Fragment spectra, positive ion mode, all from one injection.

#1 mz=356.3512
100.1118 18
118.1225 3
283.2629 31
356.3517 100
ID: [M+H]+ of C22H45NO2; probably 2-(diethylamino)ethyl hexadecanoate, CCCCCCCCCCCCCCCC(=O)OCCN(CC)CC or a near isomer. Likely class: Fatty Acyls. RT 13.7 min.
Peak formulas, by exact mass: 100.1118 C6H14N+ | 118.1225 C6H16NO+ | 283.2629 C18H35O2+ (C4H11N lost) | 356.3517 C22H46NO2+ (precursor)
Chance of each structure for C22H45NO2 [M+H]+: 0.75 2-(diethylamino)ethyl hexadecanoate, CCCCCCCCCCCCCCCC(=O)OCCN(CC)CC | 0.25 other

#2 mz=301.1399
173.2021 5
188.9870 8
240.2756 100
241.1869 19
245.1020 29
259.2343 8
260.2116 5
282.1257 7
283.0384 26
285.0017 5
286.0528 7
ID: The ion is C16H22NaO4+. Another ion of the same compound would help confirm this. RT 13.9 min.

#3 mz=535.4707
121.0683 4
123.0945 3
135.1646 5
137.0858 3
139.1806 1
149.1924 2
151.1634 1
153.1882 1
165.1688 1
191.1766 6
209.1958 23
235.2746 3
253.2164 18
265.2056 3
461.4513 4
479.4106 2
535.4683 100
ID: The ion is C34H63O4+. This scan alone may not settle the call. RT 13.9 min.

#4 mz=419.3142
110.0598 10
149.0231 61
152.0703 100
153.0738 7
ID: Best ion formula, uncertain: C26H43O4+. RT 13.9 min.

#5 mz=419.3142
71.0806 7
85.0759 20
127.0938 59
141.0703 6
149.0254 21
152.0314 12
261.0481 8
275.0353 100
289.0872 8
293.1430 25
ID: The ion is C26H43O4+. This scan alone may not settle the call. Much of the strong signal is not assigned to this ion. RT 13.9 min.

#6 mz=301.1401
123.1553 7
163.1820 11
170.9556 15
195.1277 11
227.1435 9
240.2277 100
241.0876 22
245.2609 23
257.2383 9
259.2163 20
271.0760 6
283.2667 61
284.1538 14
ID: The ion is C16H22NaO4+. Another ion of the same compound would help confirm this. RT 14.0 min.

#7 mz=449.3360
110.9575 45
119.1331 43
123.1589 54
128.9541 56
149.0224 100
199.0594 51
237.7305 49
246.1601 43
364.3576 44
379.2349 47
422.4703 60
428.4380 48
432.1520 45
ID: Best ion formula, uncertain: C26H45N2O4+. RT 14.1 min.

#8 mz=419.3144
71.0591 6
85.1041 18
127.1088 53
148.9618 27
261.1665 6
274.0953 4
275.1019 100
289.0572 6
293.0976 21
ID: The ion is C26H43O4+. This scan alone may not settle the call. Much of the strong signal is not assigned to this ion. RT 14.1 min.

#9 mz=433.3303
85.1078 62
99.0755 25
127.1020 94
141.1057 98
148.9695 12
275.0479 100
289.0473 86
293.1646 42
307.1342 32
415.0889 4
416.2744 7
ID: Best ion formula, uncertain: C27H45O4+. This scan alone may not settle the call. Much of the strong signal is not assigned to this ion. RT 14.2 min.

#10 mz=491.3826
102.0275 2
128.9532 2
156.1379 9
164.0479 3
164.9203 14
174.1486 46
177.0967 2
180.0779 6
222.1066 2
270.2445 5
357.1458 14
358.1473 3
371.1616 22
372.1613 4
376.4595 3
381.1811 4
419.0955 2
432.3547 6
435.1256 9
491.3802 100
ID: Fragments with one fitting formula: 174.1486 C9H20NO2+, 156.1379 C9H18NO+. RT 14.3 min.

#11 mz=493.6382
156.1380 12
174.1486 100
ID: Fragments with one fitting formula: 174.1486 C9H20NO2+, 156.1380 C9H18NO+. RT 14.3 min.

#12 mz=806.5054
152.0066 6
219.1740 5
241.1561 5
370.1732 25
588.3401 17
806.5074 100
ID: Tentatively CC(C)Cc1cc(Cn2c(=O)n(Cc3cc(CC(C)C)c(O)c(C(C)(C)C)c3)c(=O)n(Cc3cc(CC(C)C)c(O)c(C(C)(C)C)c3)c2=O)cc(C(C)(C)C)c1O or a related isomer (C48H69N3O6, [M+Na]+). Likely class: Benzene and substituted derivatives. RT 14.4 min.
Peak formulas, by exact mass: 152.0066 C3H3N3NaO3+ | 219.1740 C15H23O+ | 241.1561 C15H22NaO+ | 370.1732 C18H25N3NaO4+ | 806.5074 C48H69N3NaO6+ (precursor)
Chance of each structure for C48H69N3O6 [M+Na]+: 0.30 Irganox 3114, CC(C)(C)c1cc(Cn2c(=O)n(Cc3cc(C(C)(C)C)c(O)c(C(C)(C)C)c3)c(=O)n(Cc3cc(C(C)(C)C)c(O)c(C(C)(C)C)c3)c2=O)cc(C(C)(C)C)c1O | 0.03 CC(C)Cc1cc(Cn2c(=O)n(Cc3cc(CC(C)C)c(O)c(C(C)(C)C)c3)c(=O)n(Cc3cc(CC(C)C)c(O)c(C(C)(C)C)c3)c2=O)cc(C(C)(C)C)c1O | 0.67 other

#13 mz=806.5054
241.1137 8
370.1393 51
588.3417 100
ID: Ion C48H69N3NaO6+, likely [M+Na]+ of C48H69N3O6; structure open. Likely class: Benzene and substituted derivatives. This scan alone may not settle the call. RT 14.4 min.
Peak formulas, by exact mass: 370.1393 C19H20N3O5+
Chance of each structure for C48H69N3O6 [M+Na]+: 0.30 Irganox 3114, CC(C)(C)c1cc(Cn2c(=O)n(Cc3cc(C(C)(C)C)c(O)c(C(C)(C)C)c3)c(=O)n(Cc3cc(C(C)(C)C)c(O)c(C(C)(C)C)c3)c2=O)cc(C(C)(C)C)c1O | 0.70 other

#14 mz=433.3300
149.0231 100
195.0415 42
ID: Best ion formula, uncertain: C27H45O4+. Likely class: Benzene and substituted derivatives. RT 14.5 min.
Peak formulas, by exact mass: 149.0231 C8H5O3+

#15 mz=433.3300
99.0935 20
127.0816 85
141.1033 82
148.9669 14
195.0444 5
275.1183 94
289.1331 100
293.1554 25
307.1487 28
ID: Best ion formula, uncertain: C27H45O4+. This scan alone may not settle the call. Much of the strong signal is not assigned to this ion. RT 14.5 min.

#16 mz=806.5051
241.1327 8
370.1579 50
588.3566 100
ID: Ion C48H69N3NaO6+, likely [M+Na]+ of C48H69N3O6; structure open. Likely class: Benzene and substituted derivatives. This scan alone may not settle the call. RT 14.6 min.
Peak formulas, by exact mass: 241.1327 C15H17N2O+ | 370.1579 C28H20N+
Chance of each structure for C48H69N3O6 [M+Na]+: 0.30 Irganox 3114, CC(C)(C)c1cc(Cn2c(=O)n(Cc3cc(C(C)(C)C)c(O)c(C(C)(C)C)c3)c(=O)n(Cc3cc(C(C)(C)C)c(O)c(C(C)(C)C)c3)c2=O)cc(C(C)(C)C)c1O | 0.70 other

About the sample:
Mass spectrometer: LTQ Velos ETD
This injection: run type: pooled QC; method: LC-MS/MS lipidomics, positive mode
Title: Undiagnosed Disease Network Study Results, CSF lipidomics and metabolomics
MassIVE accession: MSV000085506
